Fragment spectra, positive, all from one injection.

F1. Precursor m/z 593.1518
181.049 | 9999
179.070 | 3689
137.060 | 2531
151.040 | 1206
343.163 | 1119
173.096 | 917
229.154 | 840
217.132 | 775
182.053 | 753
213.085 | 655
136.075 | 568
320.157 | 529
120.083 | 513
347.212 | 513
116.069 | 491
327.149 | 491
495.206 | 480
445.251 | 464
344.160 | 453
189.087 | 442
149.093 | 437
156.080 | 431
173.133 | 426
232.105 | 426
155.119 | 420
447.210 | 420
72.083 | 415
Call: Best ion formula, uncertain: C27H29O15+. This scan alone may not settle the call. Elutes at 3.7 min.
Fragment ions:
  181.049 C9H9O4+
  179.070 C10H11O3+
  173.133 C13H17+
  173.096 C12H13O+
  151.040 C8H7O3+
  137.060 C8H9O2+

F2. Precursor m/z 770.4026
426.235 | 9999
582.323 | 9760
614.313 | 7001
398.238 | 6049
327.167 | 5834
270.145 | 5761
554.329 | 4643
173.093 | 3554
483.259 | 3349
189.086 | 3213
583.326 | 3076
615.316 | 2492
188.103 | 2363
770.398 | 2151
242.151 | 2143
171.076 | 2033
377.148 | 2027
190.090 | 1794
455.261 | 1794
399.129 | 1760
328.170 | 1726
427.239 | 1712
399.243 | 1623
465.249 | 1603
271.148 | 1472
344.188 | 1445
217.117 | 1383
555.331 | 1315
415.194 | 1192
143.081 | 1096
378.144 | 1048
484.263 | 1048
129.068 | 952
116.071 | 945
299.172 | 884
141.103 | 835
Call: Small ions: 173.093 C7H13N2O3+, 171.076 C7H11N2O3+, 141.103 C7H13N2O+, 116.071 C5H10NO2+. Elutes at 3.0 min.

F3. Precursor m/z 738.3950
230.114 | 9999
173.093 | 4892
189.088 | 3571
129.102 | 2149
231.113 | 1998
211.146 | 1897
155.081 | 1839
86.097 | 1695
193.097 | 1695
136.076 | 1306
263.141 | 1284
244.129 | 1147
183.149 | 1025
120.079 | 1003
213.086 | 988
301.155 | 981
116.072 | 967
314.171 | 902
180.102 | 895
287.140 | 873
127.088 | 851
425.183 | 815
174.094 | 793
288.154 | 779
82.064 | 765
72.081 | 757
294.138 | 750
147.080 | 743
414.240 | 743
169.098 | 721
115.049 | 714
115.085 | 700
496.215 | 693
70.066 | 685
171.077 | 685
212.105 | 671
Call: Ranked ion formulas (unconfirmed): C38H57N3NaO10+ (score 0.27, explains 93%). Small ions: 173.093 C7H13N2O3+, 171.077 C7H11N2O3+, 155.081 C7H11N2O2+, 136.076 C8H10NO+, 129.102 C6H13N2O+, 86.097 C5H12N+, 72.081 C4H10N+, 70.066 C4H8N+. Possible markers: 86.097 (leucine or isoleucine immonium). Elutes at 3.5 min.

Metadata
Species: Acinonyx jubatus
MS platform: maXis
Material: feces
Method: C18 positive ESI maXis
Health: healthy
Treatment: original diet (Special Beef)
Dataset: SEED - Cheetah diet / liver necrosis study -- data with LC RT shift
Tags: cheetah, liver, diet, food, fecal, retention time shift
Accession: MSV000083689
